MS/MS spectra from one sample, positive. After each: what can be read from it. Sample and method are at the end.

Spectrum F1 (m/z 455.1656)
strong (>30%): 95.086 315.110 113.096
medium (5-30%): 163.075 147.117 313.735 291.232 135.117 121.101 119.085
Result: Low-mass fragments fit 147.117 C11H15+, 135.117 C10H15+, 121.101 C9H13+, 119.085 C9H11+, 113.096 C7H13O+, 95.086 C7H11+. Ranked ion formulas (unconfirmed): C20H27N2O10+ (72% of fragment height). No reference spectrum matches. Elutes at 9.3 min.

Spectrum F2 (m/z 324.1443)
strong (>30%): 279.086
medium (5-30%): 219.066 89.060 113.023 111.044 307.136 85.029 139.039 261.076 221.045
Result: Ion formula probably C16H22NO6+. This scan alone may not settle the call. Confidence 0.82. Elutes at 3.3 min.
Assigned peaks: 85.029: C4H5O2+ | 89.060: C4H9O2+ | 111.044: C6H7O2+ | 113.023: C5H5O3+ | 139.039: C7H7O3+ | 219.066: C12H11O4+ | 221.045: C11H9O5+ | 261.076: C14H13O5+ (loss of C2H9NO) | 279.086: C14H15O6+ (loss of C2H7N)

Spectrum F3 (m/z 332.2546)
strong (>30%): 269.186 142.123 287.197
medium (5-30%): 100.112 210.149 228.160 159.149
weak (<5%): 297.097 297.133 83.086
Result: Ion formula probably C16H34N3O4+. Confidence 0.72. Elutes at 4.0 min.
Assigned peaks: 100.112: C6H14N+ | 142.123: C8H16NO+ | 159.149: C8H19N2O+ | 228.160: C12H22NO3+ | 269.186: C14H25N2O3+ (loss of C2H9NO) | 287.197: C14H27N2O4+ (loss of C2H7N)

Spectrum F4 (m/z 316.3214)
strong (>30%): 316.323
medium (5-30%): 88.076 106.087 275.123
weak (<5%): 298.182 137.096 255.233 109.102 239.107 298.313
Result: Ion formula probably C19H42NO2+. Elutes at 9.8 min.

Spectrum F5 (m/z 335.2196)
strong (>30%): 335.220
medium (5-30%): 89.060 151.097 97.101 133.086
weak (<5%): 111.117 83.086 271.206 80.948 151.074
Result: Ion formula probably C18H32NaO4+. Confidence 0.69. Elutes at 9.0 min.
Assigned peaks: 83.086: C6H11+ | 97.101: C7H13+ | 111.117: C8H15+ | 151.074: C7H12NaO2+ | 151.097: C6H15O4+ | 335.220: C18H32NaO4+ precursor

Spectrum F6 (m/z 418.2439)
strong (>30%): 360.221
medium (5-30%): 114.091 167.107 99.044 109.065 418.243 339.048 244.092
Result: The ion is C20H36NO8+. This scan alone may not settle the call. Much of the strong signal is not assigned to this ion. Elutes at 8.9 min.

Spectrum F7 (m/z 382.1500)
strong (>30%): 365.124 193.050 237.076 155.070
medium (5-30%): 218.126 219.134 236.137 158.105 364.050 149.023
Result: C18H24NO8+; most likely C18H20O8 as [M+NH4]+. No structure assigned. Class: Carboxylic acids and derivatives. Confidence 0.89. Elutes at 9.1 min.
Assigned peaks: 149.023: C8H5O3+ | 155.070: C8H11O3+ | 193.050: C10H9O4+ | 237.076: C12H13O5+ | 365.124: C18H21O8+ (loss of NH3)
Candidates for C18H20O8 [M+NH4]+, with the chance of each: O=C1CCCCC(=O)OCCOC(=O)c2cccc(c2)C(=O)OCCO1 15% | O=C1CCCCC(=O)OCCOC(=O)c2ccccc2C(=O)OCCO1 (in silico) 5% | O=C1CCCCC(=O)OCCOC(=O)c2ccc(cc2)C(=O)OCCO1 (in silico) 3% | not listed 77%

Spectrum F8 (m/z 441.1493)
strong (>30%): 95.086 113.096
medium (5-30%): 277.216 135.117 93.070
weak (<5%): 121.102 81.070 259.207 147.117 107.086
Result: Low-mass fragments fit 135.117 C10H15+, 113.096 C7H13O+, 95.086 C7H11+, 93.070 C7H9+. Formula: undetermined. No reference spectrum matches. Elutes at 8.0 min.

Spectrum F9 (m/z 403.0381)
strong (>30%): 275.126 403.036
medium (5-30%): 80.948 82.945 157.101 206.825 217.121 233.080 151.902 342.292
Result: Low-mass fragments fit 157.101 C12H13+. Formula: undetermined. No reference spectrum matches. Elutes at 9.1 min.

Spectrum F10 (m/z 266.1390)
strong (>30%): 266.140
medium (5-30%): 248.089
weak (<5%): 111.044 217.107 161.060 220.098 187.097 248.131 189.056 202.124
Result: Ion formula probably C14H20NO4+. Confidence 0.73. Elutes at 0.7 min.
Assigned peaks: 111.044: C6H7O2+ | 161.060: C10H9O2+ | 187.097: C9H15O4+ (loss of C5H5N) | 189.056: C11H9O3+ (loss of C3H11NO) | 220.098: C12H14NO3+ (loss of C2H6O) | 266.140: C14H20NO4+ precursor

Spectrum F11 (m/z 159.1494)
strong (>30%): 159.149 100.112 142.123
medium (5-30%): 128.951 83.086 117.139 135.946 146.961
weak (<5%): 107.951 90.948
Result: Tentatively N-(6-aminohexyl)acetamide, CC(=O)NCCCCCCN (C8H18N2O, [M+H]+). Confidence 0.60. Elutes at 0.9 min.
Assigned peaks: 83.086: C6H11+ (loss of C2H8N2O) | 100.112: C6H14N+ (loss of C2H5NO) | 117.139: C6H17N2+ (loss of C2H2O) | 142.123: C8H16NO+ (loss of NH3) | 159.149: C8H19N2O+ precursor
Candidates for C8H18N2O [M+H]+, with the chance of each: N-(6-aminohexyl)acetamide, CC(=O)NCCCCCCN 60% | not listed 40%

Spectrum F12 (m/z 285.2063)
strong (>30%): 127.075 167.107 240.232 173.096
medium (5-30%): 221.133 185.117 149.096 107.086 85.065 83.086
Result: Ion formula probably C16H29O4+. Confidence 0.84. Elutes at 8.9 min.
Assigned peaks: 83.086: C6H11+ | 85.065: C5H9O+ | 107.086: C8H11+ | 127.075: C7H11O2+ | 149.096: C10H13O+ | 167.107: C10H15O2+ | 185.117: C10H17O3+

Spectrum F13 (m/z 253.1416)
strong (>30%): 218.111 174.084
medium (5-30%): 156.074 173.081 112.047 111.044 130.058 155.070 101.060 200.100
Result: Low-mass fragments fit 155.070 C8H11O3+, 111.044 C6H7O2+, 101.060 C5H9O2+. Formula: undetermined. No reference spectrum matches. Elutes at 3.6 min.

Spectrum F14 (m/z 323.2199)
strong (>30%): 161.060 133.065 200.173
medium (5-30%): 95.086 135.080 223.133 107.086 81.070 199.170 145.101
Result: Low-mass fragments fit 145.101 C11H13+, 135.080 C9H11O+, 107.086 C8H11+, 95.086 C7H11+, 81.070 C6H9+. Formula: undetermined. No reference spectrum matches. Elutes at 9.9 min.

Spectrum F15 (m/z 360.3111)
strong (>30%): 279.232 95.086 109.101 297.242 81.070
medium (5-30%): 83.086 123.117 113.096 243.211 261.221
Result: C20H42NO4+; most likely C20H38O4 as [M+NH4]+. No structure assigned. Confidence 0.88. Elutes at 8.9 min.
Assigned peaks: 81.070: C6H9+ | 83.086: C6H11+ | 95.086: C7H11+ | 109.101: C8H13+ | 113.096: C7H13O+ | 123.117: C9H15+ | 243.211: C18H27+ | 261.221: C18H29O+ (loss of C2H13NO3) | 279.232: C18H31O2+ (loss of C2H11NO2) | 297.242: C18H33O3+ (loss of C2H9NO)

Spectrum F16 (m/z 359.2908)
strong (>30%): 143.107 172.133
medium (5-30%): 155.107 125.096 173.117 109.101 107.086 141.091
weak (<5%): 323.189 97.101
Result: Ranked ion formulas (unconfirmed): C19H39N2O4+ (93% of fragment height). The first would be C19H38N2O4 as [M+H]+. If C19H39N2O4+: assigned ions: 173.117 C9H17O3+, 172.133 C9H18NO2+, 155.107 C9H15O2+, 143.107 C8H15O2+, 141.091 C8H13O2+, 125.096 C8H13O+, 109.101 C8H13+, 107.086 C8H11+, 97.101 C7H13+. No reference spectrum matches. Elutes at 7.4 min.

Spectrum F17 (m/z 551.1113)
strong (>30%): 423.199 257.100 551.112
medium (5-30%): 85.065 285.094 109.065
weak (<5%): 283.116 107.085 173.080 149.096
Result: Low-mass fragments fit 109.065 C7H9O+, 85.065 C5H9O+. Formula: undetermined. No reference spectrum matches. Elutes at 9.2 min.

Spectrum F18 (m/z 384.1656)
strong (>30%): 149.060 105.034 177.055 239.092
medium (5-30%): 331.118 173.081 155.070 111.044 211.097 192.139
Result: Tentatively O=C(O)CCCCC(=O)OCCOCCOC(=O)C(=O)c1ccccc1 (C18H22O8, [M+NH4]+). Confidence 0.53. Elutes at 8.2 min.
Assigned peaks: 105.034: C7H5O+ | 111.044: C6H7O2+ | 149.060: C9H9O2+ | 155.070: C8H11O3+ | 173.081: C8H13O4+ | 177.055: C10H9O3+ | 192.139: C12H18NO+ | 211.097: C11H15O4+ | 239.092: C12H15O5+ | 331.118: C18H19O6+ (loss of 2 H2O + NH3)
Candidates for C18H22O8 [M+NH4]+, with the chance of each: O=C(O)CCCCC(=O)OCCOCCOC(=O)C(=O)c1ccccc1 53% | not listed 47%

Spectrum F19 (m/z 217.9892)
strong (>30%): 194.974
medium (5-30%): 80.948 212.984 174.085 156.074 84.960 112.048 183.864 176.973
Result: Reads as inorganic or metal-containing ion. Confidence 0.80. Elutes at 0.6 min.

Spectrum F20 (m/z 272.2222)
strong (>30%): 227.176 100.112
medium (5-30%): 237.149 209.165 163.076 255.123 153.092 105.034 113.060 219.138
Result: Ion formula probably C15H30NO3+. Much of the strong signal is not assigned to this ion. Elutes at 6.8 min.

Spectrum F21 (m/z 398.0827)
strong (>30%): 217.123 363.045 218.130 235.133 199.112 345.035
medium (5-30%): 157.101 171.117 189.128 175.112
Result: Neutral losses: H2O + NH3 to 363.045. Low-mass fragments fit 171.117 C13H15+, 157.101 C12H13+. Ranked ion formulas (unconfirmed): C17H21NO6PS+ (100% of fragment height). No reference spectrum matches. Elutes at 9.1 min.

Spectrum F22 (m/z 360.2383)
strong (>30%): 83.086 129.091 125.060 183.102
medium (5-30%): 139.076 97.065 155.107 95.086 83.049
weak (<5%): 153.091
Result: C18H34NO6+; most likely C18H30O6 as [M+NH4]+. No structure assigned. Confidence 0.83. Elutes at 8.6 min.
Assigned peaks: 83.049: C5H7O+ | 83.086: C6H11+ | 95.086: C7H11+ | 97.065: C6H9O+ | 125.060: C7H9O2+ | 129.091: C7H13O2+ | 139.076: C8H11O2+ | 153.091: C9H13O2+ | 155.107: C9H15O2+ | 183.102: C10H15O3+

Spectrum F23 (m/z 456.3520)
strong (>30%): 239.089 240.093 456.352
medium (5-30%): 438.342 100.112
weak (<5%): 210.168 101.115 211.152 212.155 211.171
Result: Neutral losses: H2O to 438.342. Low-mass fragments fit 100.112 C6H14N+. Formula: undetermined. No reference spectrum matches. Elutes at 4.7 min.

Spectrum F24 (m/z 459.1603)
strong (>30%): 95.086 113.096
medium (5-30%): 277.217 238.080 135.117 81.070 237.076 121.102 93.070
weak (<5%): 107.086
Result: Low-mass fragments fit 135.117 C10H15+, 121.102 C9H13+, 113.096 C7H13O+, 95.086 C7H11+, 93.070 C7H9+, 81.070 C6H9+. Ranked ion formulas (unconfirmed): C19H27N2O11+ (89% of fragment height). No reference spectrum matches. Elutes at 8.1 min.

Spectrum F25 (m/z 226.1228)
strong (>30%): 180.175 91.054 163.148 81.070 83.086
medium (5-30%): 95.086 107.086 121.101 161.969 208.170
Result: The ion is C15H16NO+. Elutes at 9.2 min.

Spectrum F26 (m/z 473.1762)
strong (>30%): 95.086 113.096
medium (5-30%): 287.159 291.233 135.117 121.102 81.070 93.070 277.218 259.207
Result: Low-mass fragments fit 135.117 C10H15+, 121.102 C9H13+, 113.096 C7H13O+, 95.086 C7H11+, 93.070 C7H9+, 81.070 C6H9+. Formula: undetermined. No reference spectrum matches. Elutes at 9.5 min.

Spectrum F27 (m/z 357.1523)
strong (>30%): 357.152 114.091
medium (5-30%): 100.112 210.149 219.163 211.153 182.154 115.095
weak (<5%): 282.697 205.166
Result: Low-mass fragments fit 114.091 C6H12NO+, 100.112 C6H14N+. Formula: undetermined. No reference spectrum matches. Elutes at 5.2 min.

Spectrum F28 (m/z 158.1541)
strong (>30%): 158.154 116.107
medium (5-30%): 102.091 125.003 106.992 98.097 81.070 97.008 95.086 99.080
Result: C9H20NO+; most likely C9H19NO as [M+H]+. No structure assigned. Confidence 0.80. Elutes at 6.8 min.
Assigned peaks: 81.070: C6H9+ (loss of C3H11NO) | 95.086: C7H11+ (loss of C2H9NO) | 98.097: C6H12N+ (loss of C3H8O) | 99.080: C6H11O+ (loss of C3H9N) | 102.091: C5H12NO+ (loss of C4H8) | 116.107: C6H14NO+ (loss of C3H6) | 158.154: C9H20NO+ precursor

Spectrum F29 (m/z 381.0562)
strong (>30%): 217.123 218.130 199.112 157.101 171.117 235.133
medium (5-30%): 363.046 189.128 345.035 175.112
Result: Neutral losses: H2O to 363.046, 2 H2O to 345.035. Low-mass fragments fit 171.117 C13H15+, 157.101 C12H13+. Ranked ion formulas (unconfirmed): C15H18BrN4O3+ (91% of fragment height); C18H18ClO5S+ (88% of fragment height). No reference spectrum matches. Elutes at 9.1 min.

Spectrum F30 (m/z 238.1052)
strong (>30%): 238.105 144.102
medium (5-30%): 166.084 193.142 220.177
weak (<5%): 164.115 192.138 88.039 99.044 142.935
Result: Ion formula probably C10H17NNaO4+. Confidence 0.83. Elutes at 7.5 min.
Assigned peaks: 88.039: C3H6NO2+ | 99.044: C5H7O2+ | 144.102: C7H14NO2+ (loss of C3H3NaO2) | 166.084: C7H13NNaO2+ (loss of C3H4O2) | 238.105: C10H17NNaO4+ precursor

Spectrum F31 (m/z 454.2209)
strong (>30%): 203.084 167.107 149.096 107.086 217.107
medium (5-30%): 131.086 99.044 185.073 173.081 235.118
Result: Low-mass fragments fit 149.096 C10H13O+, 131.086 C10H11+, 107.086 C8H11+, 99.044 C5H7O2+. Ranked ion formulas (unconfirmed): C19H37NO9P+ (94% of fragment height). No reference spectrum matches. Elutes at 7.9 min.

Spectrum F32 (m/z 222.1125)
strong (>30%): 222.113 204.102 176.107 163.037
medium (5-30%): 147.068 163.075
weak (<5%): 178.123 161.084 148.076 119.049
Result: C12H16NO3+; most likely C12H15NO3 as [M+H]+. No structure assigned. Confidence 0.80. Elutes at 2.5 min.
Assigned peaks: 147.068: C9H9NO+• | 148.076: C9H10NO+ (loss of C3H6O2) | 163.075: C10H11O2+ (loss of C2H5NO) | 176.107: C11H14NO+ (loss of CH2O2) | 178.123: C11H16NO+ (loss of CO2) | 204.102: C12H14NO2+ (loss of H2O) | 222.113: C12H16NO3+ precursor

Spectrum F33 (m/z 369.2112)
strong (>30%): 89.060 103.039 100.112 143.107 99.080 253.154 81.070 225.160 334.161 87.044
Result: Ion formula probably C16H33O9+. Confidence 0.64. Elutes at 4.7 min.
Assigned peaks: 81.070: C6H9+ | 87.044: C4H7O2+ | 89.060: C4H9O2+ | 99.080: C6H11O+ | 103.039: C4H7O3+ | 143.107: C8H15O2+

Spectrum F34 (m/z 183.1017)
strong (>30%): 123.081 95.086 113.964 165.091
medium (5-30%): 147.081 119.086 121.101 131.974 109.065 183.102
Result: C10H15O3+; most likely C10H14O3 as [M+H]+. No structure assigned. Confidence 0.89. Elutes at 4.5 min.
Assigned peaks: 95.086: C7H11+ (loss of C3H4O3) | 109.065: C7H9O+ (loss of C3H6O2) | 119.086: C9H11+ (loss of CH2O2 + H2O) | 121.101: C9H13+ (loss of CH2O3) | 123.081: C8H11O+ (loss of C2H4O2) | 147.081: C10H11O+ (loss of 2 H2O) | 165.091: C10H13O2+ (loss of H2O) | 183.102: C10H15O3+ precursor

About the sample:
Source given for the study: environmental samples
MS platform: Q Exactive
Run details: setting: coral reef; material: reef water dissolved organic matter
Title: Moorea2021 Diel PearlJam Recharge
Keywords: Coral reefs, DOM
Accession: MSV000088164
